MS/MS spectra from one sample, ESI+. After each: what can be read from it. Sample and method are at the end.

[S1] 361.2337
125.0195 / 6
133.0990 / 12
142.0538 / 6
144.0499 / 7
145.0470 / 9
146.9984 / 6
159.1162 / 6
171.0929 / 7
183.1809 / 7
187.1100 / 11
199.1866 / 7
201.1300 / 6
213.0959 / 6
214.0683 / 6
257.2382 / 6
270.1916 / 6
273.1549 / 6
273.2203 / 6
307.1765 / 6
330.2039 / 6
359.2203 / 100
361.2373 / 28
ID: Ion formula C20H34NaO4+; adduct and structure open. Observed at 4.5 min.

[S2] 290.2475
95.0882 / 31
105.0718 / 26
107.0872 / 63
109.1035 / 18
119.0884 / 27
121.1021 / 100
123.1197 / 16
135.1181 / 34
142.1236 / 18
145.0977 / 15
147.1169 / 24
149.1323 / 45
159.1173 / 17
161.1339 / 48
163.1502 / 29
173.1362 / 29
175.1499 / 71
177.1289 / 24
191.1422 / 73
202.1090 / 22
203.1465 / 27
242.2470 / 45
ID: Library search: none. Formula: undetermined. Low-mass fragments fit 161.1339 C12H17+, 149.1323 C11H17+, 147.1169 C11H15+, 135.1181 C10H15+, 121.1021 C9H13+. Observed at 5.0 min.

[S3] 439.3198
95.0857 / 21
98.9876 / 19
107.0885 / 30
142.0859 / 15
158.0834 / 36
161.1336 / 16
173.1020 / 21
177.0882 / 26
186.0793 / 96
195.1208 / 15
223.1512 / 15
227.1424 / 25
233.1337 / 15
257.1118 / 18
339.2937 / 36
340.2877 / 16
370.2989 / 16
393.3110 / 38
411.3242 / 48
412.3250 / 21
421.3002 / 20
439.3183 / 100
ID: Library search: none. Formula: undetermined. Low-mass fragments fit 161.1336 C12H17+, 95.0857 C7H11+. Observed at 6.4 min.

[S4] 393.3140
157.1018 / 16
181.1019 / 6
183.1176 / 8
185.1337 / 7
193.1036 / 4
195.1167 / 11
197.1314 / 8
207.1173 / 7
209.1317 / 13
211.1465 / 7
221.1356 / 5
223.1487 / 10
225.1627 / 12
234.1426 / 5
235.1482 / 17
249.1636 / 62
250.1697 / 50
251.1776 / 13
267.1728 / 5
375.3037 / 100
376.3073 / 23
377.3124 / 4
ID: Best ion formula, uncertain: C28H41O+. This ion alone may not settle the call. Observed at 7.4 min.

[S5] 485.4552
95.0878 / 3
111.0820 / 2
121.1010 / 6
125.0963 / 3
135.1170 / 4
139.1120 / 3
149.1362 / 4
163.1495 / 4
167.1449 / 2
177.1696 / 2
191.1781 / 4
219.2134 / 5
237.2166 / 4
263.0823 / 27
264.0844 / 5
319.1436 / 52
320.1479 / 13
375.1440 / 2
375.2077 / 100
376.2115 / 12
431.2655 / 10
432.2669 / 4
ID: Ion C30H61O4+, likely [M+H]+ of C30H60O4; structure open. Much of the strong signal is not assigned to this ion. Observed at 8.6 min.

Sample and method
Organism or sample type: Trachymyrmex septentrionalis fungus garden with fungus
MS platform: maXis
Strain: JKS1884
Material: fungus garden
Extract: dichloromethane-methanol 2:1
Method: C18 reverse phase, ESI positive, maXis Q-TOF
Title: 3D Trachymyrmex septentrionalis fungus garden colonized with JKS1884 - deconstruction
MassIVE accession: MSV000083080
